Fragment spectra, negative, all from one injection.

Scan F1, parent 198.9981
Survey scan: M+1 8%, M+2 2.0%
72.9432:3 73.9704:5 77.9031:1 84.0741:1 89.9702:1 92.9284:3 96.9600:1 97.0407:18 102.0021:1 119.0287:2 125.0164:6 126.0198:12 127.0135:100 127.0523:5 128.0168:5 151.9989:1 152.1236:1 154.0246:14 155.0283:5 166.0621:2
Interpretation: The ion is C9H6ClO3-. What was isolated is the M+2 isotope of that ion. Eluted at 1.6 min. Energy setting: 30.

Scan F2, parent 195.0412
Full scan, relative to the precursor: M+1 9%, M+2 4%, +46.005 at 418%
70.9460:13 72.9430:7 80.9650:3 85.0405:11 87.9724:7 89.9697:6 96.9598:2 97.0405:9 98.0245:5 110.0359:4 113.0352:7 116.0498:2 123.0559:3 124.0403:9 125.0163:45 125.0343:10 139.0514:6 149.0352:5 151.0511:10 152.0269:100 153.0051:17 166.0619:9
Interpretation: Ion formula probably C8H7N2O4-. This ion alone may not settle the call. Much of the strong signal is not assigned to this ion. Eluted at 1.6 min. Energy setting: 30.

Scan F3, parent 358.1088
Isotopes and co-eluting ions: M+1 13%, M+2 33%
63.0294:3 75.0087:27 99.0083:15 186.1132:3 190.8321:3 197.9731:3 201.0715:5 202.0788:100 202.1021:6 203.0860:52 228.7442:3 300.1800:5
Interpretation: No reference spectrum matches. Ranked ion formulas (unconfirmed): C22H16NO4- 0.88. Top candidate: [M-H]- of C22H17NO4. Under C22H16NO4-: peaks explained: 201.0715 C16H9-, 99.0083 C4H3O3-, 75.0087 C2H3O3-. Eluted at 1.6 min. Energy setting: 30.

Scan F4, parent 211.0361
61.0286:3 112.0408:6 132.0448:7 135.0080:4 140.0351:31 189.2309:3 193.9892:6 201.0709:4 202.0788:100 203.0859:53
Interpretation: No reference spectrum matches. No formula scored well. Low-mass fragments fit 140.0351 C6H6NO3-, 112.0408 C5H6NO2-. The spectrum may be mixed. Eluted at 1.7 min. Energy setting: 30.

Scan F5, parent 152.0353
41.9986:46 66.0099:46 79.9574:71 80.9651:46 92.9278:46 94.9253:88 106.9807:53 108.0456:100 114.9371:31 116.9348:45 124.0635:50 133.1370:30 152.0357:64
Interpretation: Likely formula C7H7NO3 ([M-H]-, ion C7H6NO3-). The spectrum may be mixed. Eluted at 1.7 min. Energy setting: 30.

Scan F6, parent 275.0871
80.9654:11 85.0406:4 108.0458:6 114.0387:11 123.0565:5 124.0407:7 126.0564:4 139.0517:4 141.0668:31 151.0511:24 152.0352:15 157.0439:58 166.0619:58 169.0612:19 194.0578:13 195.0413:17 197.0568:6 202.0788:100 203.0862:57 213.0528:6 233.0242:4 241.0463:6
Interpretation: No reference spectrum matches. No formula scored well. Low-mass fragments fit 141.0668 C6H9N2O2-, 124.0407 C6H6NO2-, 108.0458 C6H6NO-. The spectrum may be mixed. Eluted at 1.7 min. Energy setting: 30.

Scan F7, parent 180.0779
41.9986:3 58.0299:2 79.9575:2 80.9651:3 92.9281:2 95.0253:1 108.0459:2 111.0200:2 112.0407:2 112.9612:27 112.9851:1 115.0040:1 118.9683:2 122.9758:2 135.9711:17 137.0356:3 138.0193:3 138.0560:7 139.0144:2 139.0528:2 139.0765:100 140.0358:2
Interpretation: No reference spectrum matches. No formula scored well. Low-mass fragments fit 139.0765 C8H11O2-, 138.0560 C7H8NO2-. The spectrum may be mixed. Eluted at 1.7 min. Energy setting: 30.

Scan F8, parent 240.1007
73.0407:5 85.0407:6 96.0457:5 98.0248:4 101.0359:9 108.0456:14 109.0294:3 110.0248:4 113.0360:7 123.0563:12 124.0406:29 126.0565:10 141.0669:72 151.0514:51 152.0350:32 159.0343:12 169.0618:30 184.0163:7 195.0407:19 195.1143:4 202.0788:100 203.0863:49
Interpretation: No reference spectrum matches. No formula scored well. Low-mass fragments fit 169.0618 C7H9N2O3-, 141.0669 C6H9N2O2-, 124.0406 C6H6NO2-, 123.0563 C6H7N2O-, 113.0360 C4H5N2O2-, 108.0456 C6H6NO-, 101.0359 C3H5N2O2-, 85.0407 C3H5N2O-. The spectrum may be mixed. Eluted at 1.7 min. Energy setting: 30.

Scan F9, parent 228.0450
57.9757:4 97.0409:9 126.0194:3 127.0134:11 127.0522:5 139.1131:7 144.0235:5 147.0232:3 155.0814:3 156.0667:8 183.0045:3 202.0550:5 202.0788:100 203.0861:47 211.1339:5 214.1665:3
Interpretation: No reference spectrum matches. No formula scored well. Low-mass fragments fit 97.0409 C4H5N2O-. The spectrum may be mixed. Eluted at 1.7 min. Energy setting: 30.

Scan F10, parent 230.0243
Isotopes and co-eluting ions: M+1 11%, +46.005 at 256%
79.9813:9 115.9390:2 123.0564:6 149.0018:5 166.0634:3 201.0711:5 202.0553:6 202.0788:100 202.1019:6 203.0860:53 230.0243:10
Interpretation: The ion is C7H8N3O4S-. Much of the strong signal is not assigned to this ion. Eluted at 1.7 min. Energy setting: 30.

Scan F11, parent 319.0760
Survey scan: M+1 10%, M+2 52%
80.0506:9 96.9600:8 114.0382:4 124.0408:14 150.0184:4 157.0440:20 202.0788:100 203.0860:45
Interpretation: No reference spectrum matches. Ranked ion formulas (unconfirmed): C18H12ClN4- 0.08. Low-mass fragments fit 124.0408 C6H6NO2-, 80.0506 C5H6N-. Eluted at 1.7 min. Energy setting: 30.

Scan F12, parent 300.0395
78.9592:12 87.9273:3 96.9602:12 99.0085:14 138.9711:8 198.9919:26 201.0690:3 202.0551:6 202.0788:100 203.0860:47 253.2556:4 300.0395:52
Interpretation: The ion is C8H14NO9S-. Much of the strong signal is not assigned to this ion. The spectrum may be mixed. Eluted at 1.7 min. Energy setting: 30.

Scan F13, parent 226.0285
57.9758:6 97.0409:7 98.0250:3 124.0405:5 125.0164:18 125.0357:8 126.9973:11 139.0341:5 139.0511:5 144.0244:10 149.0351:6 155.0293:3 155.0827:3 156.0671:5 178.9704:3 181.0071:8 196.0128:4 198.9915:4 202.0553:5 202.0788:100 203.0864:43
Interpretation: Likely formula C10H10ClNO3 ([M-H]-, ion C10H9ClNO3-). Much of the strong signal is not assigned to this ion. The spectrum may be mixed. Eluted at 1.8 min. Energy setting: 30.

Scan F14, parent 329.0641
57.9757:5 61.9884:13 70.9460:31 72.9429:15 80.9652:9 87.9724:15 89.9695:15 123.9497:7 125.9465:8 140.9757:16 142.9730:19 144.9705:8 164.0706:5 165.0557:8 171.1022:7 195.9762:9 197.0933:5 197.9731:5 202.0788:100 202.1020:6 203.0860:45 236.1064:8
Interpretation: Reads as inorganic or metal-containing ion. Eluted at 1.8 min. Energy setting: 30.

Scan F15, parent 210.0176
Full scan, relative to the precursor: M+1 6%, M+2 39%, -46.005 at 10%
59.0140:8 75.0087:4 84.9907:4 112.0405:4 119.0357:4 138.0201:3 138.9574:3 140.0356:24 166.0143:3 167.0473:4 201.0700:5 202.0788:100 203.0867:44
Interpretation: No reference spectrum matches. No formula scored well. Low-mass fragments fit 59.0140 C2H3O2-. Eluted at 1.8 min. Energy setting: 30.

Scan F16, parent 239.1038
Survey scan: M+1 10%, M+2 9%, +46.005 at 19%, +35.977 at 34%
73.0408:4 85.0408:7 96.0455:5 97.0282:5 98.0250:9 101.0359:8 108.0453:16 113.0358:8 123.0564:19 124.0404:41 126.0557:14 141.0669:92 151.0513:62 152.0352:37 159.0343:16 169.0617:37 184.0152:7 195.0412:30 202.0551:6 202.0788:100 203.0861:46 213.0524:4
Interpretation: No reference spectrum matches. No formula scored well. Low-mass fragments fit 169.0617 C7H9N2O3-, 141.0669 C6H9N2O2-, 126.0557 C6H8NO2-, 124.0404 C6H6NO2-, 123.0564 C6H7N2O-, 113.0358 C4H5N2O2-, 108.0453 C6H6NO-, 101.0359 C3H5N2O2-, 98.0250 C4H4NO2-, 96.0455 C5H6NO-, 85.0408 C3H5N2O-. Eluted at 1.8 min. Energy setting: 30.

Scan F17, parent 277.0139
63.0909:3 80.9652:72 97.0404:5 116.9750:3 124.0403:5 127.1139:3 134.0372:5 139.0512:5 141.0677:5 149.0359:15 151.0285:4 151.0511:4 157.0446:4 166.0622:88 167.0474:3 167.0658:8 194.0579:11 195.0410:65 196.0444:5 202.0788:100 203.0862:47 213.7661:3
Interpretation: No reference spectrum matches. No formula scored well. Low-mass fragments fit 124.0403 C6H6NO2-, 97.0404 C4H5N2O-. The spectrum may be mixed. Eluted at 1.9 min. Energy setting: 30.

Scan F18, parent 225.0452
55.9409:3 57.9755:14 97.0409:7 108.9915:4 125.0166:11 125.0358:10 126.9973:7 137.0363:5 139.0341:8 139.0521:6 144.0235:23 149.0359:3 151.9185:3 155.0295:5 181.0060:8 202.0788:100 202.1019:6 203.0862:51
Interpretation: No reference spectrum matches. No formula scored well. Low-mass fragments fit 125.0358 C5H5N2O2-, 97.0409 C4H5N2O-. The spectrum may be mixed. Eluted at 1.9 min. Energy setting: 30.

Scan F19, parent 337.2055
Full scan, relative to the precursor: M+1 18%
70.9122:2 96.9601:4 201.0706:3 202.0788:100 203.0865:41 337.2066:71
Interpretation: Reads as calcium adduct ion (CaC18H33O3-). Eluted at 1.9 min. Energy setting: 30.

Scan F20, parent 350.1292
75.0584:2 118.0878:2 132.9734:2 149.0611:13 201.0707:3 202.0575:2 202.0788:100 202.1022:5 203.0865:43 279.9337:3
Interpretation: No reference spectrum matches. Ranked ion formulas (unconfirmed): C14H26NO5P2- 0.17. The spectrum may be mixed. Eluted at 1.9 min. Energy setting: 30.

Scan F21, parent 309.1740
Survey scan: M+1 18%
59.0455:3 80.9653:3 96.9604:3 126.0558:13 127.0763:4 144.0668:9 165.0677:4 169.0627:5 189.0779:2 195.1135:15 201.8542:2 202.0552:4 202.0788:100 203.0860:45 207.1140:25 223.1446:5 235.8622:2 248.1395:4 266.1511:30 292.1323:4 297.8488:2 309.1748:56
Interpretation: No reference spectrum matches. No formula scored well. Eluted at 1.9 min. Energy setting: 30.

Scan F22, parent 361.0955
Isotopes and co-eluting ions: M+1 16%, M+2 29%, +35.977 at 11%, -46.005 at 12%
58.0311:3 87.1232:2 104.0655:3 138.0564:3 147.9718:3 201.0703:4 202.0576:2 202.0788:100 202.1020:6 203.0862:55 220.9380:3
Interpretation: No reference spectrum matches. Ranked ion formulas (unconfirmed): C18H18ClN2O4- 0.15. Eluted at 2.0 min. Energy setting: 30.

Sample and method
MS platform: Thermo Orbitrap Exploris 120
Study design: Untargeted metabolomics of wild-type and CRISPR TIGAR-knockout HT-29 Cl.16E goblet-like colon cells grown in bicarbonate-free DMEM with dialyzed serum. The design compares knockout with wild type, three biological replicates each, to see effects on the pentose phosphate pathway.
Run type: pooled QC
Run details: chromatography: HILIC; ACQUITY UPLC BEH Amide (150 x 2.1 mm, 1.7 μm); material: Tumor cells
Study: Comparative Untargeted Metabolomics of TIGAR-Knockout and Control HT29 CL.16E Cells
